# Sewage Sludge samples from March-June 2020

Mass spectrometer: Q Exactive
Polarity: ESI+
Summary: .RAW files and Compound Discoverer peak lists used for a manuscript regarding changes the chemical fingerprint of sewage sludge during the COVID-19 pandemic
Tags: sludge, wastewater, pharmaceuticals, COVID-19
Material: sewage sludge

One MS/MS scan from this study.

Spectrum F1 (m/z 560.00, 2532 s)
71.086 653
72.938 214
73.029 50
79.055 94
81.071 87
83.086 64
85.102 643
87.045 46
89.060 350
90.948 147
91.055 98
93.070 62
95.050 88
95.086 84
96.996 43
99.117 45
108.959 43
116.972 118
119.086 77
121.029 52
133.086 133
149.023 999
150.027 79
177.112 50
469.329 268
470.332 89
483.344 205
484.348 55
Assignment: Low-mass fragments fit 133.086 C6H13O3+, 119.086 C9H11+, 95.086 C7H11+, 95.050 C6H7O+, 93.070 C7H9+, 91.055 C7H7+, 89.060 C4H9O2+, 85.102 C6H13+, 83.086 C6H11+, 81.071 C6H9+, 79.055 C6H7+, 73.029 C3H5O2+, 71.086 C5H11+. Commonly read as 89.060 (polyethylene glycol unit), though other structures fit. No confident formula. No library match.
